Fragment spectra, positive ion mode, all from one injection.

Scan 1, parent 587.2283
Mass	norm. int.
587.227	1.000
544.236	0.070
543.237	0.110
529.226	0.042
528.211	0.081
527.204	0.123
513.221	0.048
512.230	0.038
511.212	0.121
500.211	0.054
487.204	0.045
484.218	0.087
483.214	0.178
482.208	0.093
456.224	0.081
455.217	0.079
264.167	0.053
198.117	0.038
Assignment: Mass differences fit CO2 to 543.237. No confident formula. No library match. It comes off at 4.1 min.

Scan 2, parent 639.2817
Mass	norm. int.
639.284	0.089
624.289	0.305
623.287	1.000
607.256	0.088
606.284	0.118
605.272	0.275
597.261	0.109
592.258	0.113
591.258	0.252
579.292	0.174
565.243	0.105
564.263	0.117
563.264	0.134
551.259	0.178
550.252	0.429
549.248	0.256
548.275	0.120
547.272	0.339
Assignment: Best ion formula, uncertain: C36H39N4O7+. A better scan would help confirm this. It comes off at 3.7 min.

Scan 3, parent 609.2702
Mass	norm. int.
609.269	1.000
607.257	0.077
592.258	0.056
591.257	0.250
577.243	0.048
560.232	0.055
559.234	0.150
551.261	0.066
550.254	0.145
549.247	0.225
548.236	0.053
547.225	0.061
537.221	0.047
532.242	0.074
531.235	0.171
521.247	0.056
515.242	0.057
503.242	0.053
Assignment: Best ion formula, uncertain: C34H41O10+. It comes off at 3.9 min.

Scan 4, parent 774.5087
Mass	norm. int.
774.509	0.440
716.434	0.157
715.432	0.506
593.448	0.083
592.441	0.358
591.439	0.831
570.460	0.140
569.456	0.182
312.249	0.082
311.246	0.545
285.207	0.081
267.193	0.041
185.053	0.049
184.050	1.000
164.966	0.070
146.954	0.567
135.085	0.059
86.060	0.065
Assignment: Mass differences fit C3H9N to 715.432. By mass alone: 86.060 C4H8NO+. No confident formula. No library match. It comes off at 4.8 min.

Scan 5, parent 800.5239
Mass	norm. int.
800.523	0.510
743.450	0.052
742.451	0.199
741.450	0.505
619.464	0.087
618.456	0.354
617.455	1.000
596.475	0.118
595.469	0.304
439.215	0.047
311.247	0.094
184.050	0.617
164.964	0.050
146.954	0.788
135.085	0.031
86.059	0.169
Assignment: Best ion formula, uncertain: C44H76NNaO8P+. Class: Glycerophospholipids. (p = 0.71). It comes off at 4.9 min.

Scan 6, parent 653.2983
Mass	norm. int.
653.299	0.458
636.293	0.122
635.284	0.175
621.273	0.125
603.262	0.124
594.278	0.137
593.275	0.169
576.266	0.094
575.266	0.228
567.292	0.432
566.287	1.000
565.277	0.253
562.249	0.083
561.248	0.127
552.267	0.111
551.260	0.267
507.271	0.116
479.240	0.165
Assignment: Likely formula C37H40N4O7 ([M+H]+, ion C37H41N4O7+). It comes off at 4.2 min.

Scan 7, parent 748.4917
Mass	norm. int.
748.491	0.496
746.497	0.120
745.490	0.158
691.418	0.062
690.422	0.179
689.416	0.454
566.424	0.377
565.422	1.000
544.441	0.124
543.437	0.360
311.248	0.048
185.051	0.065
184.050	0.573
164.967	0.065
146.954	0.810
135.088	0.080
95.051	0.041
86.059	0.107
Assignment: Mass differences fit C3H9N to 689.416. Candidate ion formulas, none certain: C40H72NNaO8P+, score 0.11. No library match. It comes off at 4.6 min.

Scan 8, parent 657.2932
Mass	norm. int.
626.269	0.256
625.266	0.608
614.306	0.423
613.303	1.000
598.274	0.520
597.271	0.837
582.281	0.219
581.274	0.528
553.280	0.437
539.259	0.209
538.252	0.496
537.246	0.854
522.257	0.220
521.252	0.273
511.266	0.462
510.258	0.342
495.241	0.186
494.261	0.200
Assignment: Best ion formula, uncertain: C36H41N4O8+. Another ion of the same compound would help confirm this. (p = 0.69). It comes off at 4.1 min.
Peaks: 625.266 = C35H37N4O7+ (CH4O lost) | 613.303 = C35H41N4O6+ (CO2 lost) | 597.271 = C34H37N4O6+ (C2H4O2 lost) | 581.274 = C34H37N4O5+ (C2H4O3 lost) | 537.246 = C29H35N3O7+• | 510.258 = C28H36N3O6+ (C8H5NO2 lost)

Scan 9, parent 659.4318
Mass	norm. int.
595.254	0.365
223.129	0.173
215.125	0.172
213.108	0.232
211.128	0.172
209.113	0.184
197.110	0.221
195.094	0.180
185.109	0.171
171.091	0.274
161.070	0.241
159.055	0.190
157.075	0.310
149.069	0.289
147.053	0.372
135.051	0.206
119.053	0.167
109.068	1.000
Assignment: By mass alone: 171.091 C11H11N2+. No confident formula. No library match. It comes off at 3.8 min.

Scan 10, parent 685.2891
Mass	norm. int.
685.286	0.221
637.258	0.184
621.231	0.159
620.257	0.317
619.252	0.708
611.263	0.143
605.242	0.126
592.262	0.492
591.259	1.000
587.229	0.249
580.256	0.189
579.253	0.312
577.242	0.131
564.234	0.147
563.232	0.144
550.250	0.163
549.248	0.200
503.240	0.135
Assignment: Best ion formula, uncertain: C37H41N4O9+. A better scan would help confirm this. (p = 0.70). It comes off at 3.9 min.
Peaks: 685.286 = C37H41N4O9+ precursor | 619.252 = C33H37N3O9+• | 580.256 = C35H36N2O6+• | 564.234 = C30H34N3O8+ (C7H7NO lost) | 563.232 = C35H33NO6+• | 549.248 = C32H37O8+ (C5H4N4O lost) | 503.240 = C26H35N2O8+ (C11H6N2O lost)

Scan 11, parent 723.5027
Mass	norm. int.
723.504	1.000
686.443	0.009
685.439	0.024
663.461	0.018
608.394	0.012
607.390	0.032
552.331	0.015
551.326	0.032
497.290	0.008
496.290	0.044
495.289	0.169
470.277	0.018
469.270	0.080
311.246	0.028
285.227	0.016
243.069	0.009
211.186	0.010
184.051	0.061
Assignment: Best ion formula, uncertain: C39H72NaO10+. A better scan would help confirm this. It comes off at 5.1 min.

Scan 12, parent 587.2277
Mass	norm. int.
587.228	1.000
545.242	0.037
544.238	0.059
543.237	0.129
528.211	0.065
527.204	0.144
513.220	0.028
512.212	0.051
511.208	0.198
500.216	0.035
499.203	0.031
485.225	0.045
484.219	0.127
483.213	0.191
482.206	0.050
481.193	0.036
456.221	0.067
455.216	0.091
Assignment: Mass differences fit CO2 to 543.237, C2H4O2 to 527.204. No confident formula. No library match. It comes off at 4.1 min.

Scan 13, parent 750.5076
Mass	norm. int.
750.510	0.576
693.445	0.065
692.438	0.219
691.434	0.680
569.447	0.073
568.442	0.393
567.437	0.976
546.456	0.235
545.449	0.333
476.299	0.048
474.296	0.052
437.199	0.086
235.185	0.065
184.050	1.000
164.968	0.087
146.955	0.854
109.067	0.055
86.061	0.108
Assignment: Mass differences fit C3H9N to 691.434. By mass alone: 86.061 C4H8NO+. No confident formula. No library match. It comes off at 5.3 min.

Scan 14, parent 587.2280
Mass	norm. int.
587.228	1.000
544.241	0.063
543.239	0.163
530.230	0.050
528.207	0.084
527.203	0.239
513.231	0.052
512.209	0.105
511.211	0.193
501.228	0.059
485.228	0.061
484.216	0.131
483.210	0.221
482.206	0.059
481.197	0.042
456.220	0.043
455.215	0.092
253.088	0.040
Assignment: No confident formula. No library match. It comes off at 4.2 min.

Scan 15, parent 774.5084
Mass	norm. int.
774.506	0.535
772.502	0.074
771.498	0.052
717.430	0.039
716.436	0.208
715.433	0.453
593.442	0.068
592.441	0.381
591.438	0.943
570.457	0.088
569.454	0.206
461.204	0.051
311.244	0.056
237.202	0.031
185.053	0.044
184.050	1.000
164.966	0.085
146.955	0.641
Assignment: Best ion formula, uncertain: C42H74NNaO8P+. This spectrum alone may not be enough to confirm it. (p = 0.61). It comes off at 4.7 min.
Peaks: 715.433 = C39H65NaO8P+ (C3H9N lost)

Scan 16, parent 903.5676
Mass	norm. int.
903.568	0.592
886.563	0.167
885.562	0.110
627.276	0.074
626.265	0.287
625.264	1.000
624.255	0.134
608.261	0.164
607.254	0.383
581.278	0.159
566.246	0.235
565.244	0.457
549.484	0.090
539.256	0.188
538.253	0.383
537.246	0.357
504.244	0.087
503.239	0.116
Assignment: [M+H]+ of C55H74N4O7; a weak lead is C=Cc1c(C)c2cc3nc(c4c5nc(cc6[nH]c(cc1[nH]2)c(C)c6CC)C(C)=C5C(=O)OC4(O)C(=O)OC)C(CCC(=O)OCC=C(C)CCCC(C)CCCC(C)CCCC(C)C)C3C or something close to it. A better scan would help confirm this. (p = 0.54). It comes off at 5.1 min.
Structure candidates for C55H74N4O7 [M+H]+, most likely first: C=Cc1c(C)c2cc3nc(c4c5nc(cc6[nH]c(cc1[nH]2)c(C)c6CC)C(C)=C5C(=O)OC4(O)C(=O)OC)C(CCC(=O)OCC=C(C)CCCC(C)CCCC(C)CCCC(C)C)C3C: 54% | not listed: 46%
Peaks: 903.568 = C55H75N4O7+ precursor | 886.563 = C55H74N4O6+• | 625.264 = C35H37N4O7+ | 607.254 = C35H35N4O6+ | 581.278 = C36H39NO6+• | 565.244 = C33H33N4O5+ | 537.246 = C29H35N3O7+•

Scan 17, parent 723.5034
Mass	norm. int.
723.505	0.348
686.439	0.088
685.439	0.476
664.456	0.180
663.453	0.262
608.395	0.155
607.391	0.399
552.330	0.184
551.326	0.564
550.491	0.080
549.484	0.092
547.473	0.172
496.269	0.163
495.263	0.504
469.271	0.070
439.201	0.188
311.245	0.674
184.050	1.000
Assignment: Best ion formula, uncertain: C39H72NaO10+. A better scan would help confirm this. Much of the strong signal is not assigned to this ion. It comes off at 5.2 min.

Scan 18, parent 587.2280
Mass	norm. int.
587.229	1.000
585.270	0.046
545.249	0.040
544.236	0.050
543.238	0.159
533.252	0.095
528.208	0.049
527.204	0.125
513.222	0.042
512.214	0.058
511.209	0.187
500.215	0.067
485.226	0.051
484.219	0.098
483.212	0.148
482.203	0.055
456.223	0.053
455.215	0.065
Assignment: Mass differences fit CO2 to 543.238. Candidate ion formulas, none certain: C26H39N2O11S+, score 0.10. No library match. It comes off at 4.0 min.

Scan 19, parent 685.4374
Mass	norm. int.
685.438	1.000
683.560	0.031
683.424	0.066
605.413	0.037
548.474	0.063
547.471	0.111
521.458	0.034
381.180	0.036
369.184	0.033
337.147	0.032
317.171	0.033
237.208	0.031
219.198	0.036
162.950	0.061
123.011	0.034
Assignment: Best ion formula, uncertain: C42H63NaO4P+. Another ion of the same compound would help confirm this. It comes off at 5.3 min.

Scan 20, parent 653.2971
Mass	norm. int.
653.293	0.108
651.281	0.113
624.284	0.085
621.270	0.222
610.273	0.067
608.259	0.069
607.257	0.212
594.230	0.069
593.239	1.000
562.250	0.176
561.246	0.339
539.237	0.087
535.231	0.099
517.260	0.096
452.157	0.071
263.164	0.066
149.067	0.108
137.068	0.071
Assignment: Likely formula C37H40N4O7 ([M+H]+, ion C37H41N4O7+). Class: Tetrapyrroles and derivatives. A better scan would help confirm this. (p = 0.87). It comes off at 3.9 min.
Structure candidates for C37H40N4O7 [M+H]+, most likely first: C=Cc1c(C)c2cc3nc(c4c5nc(cc6[nH]c(cc1[nH]2)c(C)c6CC)C(C)=C5C(=O)OC4(OC)C(=O)OC)C(CCC(=O)OC)C3C: 7% | C=Cc1c(C)c2cc3nc(c(C(=O)C(=O)OC)c4nc(cc5[nH]c(cc1[nH]2)c(C)c5CC)C(C)=C4C(=O)OC)C(CCC(=O)OC)C3C (in silico): 3% | not listed: 90%
Peaks: 653.293 = C37H41N4O7+ precursor | 621.270 = C36H37N4O6+ (CH4O lost) | 593.239 = C34H33N4O6+ (C3H8O lost) | 561.246 = C31H35N3O7+• | 517.260 = C33H33N4O2+ (C4H8O5 lost) | 263.164 = C16H23O3+

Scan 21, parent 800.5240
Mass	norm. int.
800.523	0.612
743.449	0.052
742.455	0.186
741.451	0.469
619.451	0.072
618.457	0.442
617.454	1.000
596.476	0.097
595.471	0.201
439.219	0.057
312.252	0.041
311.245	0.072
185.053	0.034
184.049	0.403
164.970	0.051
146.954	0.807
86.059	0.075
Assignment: Best ion formula, uncertain: C44H76NNaO8P+. (p = 0.71). It comes off at 5.0 min.

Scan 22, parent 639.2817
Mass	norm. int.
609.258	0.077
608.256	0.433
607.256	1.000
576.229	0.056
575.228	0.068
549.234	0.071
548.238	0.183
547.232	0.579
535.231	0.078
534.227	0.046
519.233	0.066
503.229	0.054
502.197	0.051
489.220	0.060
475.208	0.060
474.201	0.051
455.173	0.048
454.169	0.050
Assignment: Likely formula C36H38N4O7 ([M+H]+, ion C36H39N4O7+). (p = 0.74). It comes off at 3.8 min.
Structure candidates for C36H38N4O7 [M+H]+, most likely first: C=CC1=C(C)C(C=C2N=C(C3=c4[nH]c(=Cc5[nH]c(C=O)c(C)c5CC)c(C)c4C(=O)C3C(=O)OC)C(CCC(=O)OC)C2C)=NC1=O: 19% | C=Cc1c2[nH]c(c1CO)C=C1NC(=C3c4[nH]c(c(C)c4C(=O)C3C(=O)OC)C=c3[nH]c(c(C=O)c3CC)=C2)C(CCC(=O)OC)C1C: 7% | C=Cc1c2[nH]c(c1C)C=C1NC(=C3c4[nH]c(c(CO)c4C(=O)C3C(=O)OC)C=c3[nH]c(c(C=O)c3CC)=C2)C(CCC(=O)OC)C1C: 5% | not listed: 69%
Peaks: 607.256 = C35H35N4O6+ (CH4O lost) | 575.228 = C34H31N4O5+ (C2H8O2 lost) | 547.232 = C30H33N3O7+• | 534.227 = C34H32NO5+ (C2H7N3O2 lost) | 503.229 = C28H31N4O5+ (C8H8O2 lost) | 502.197 = C28H28N3O6+ (C8H11NO lost) | 474.201 = C27H28N3O5+ (C9H11NO2 lost)

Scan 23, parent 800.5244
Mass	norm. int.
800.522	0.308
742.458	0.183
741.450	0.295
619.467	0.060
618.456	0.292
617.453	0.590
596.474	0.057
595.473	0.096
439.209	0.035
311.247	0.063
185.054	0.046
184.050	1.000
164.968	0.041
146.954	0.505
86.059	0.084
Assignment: Best ion formula, uncertain: C44H76NNaO8P+. (p = 0.71). It comes off at 4.9 min.
Peaks: 800.522 = C44H76NNaO8P+ precursor | 619.467 = C32H69NaO7P+ (C12H7NO lost) | 595.473 = C39H63O4+

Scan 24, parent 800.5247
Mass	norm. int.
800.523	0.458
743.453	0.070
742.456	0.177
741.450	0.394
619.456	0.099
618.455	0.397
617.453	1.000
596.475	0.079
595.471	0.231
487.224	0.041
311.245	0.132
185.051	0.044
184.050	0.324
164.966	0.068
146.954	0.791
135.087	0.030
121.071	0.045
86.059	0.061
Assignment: Best ion formula, uncertain: C44H76NNaO8P+. Class: Glycerophospholipids. (p = 0.71). It comes off at 5.0 min.
Peaks: 800.523 = C44H76NNaO8P+ precursor | 487.224 = C25H37NaO6P+

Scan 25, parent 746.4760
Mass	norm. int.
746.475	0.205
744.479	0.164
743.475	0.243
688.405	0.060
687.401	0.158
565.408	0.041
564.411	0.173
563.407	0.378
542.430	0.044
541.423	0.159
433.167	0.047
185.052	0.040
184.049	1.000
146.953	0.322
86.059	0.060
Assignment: Mass differences fit C3H9N to 687.401. Candidate ion formulas, none certain: C40H70NNaO8P+, score 0.11. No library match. It comes off at 4.3 min.

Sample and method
Organism or sample type: Pseudo-nitzschia multistriata
Mass spectrometer: impact HD
Study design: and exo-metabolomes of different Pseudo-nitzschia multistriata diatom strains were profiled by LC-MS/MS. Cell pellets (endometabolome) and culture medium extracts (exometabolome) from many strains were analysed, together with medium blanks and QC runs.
This injection: material: cells (endometabolome)
Dataset: Pseudo-nitzschia multistriata
Keywords: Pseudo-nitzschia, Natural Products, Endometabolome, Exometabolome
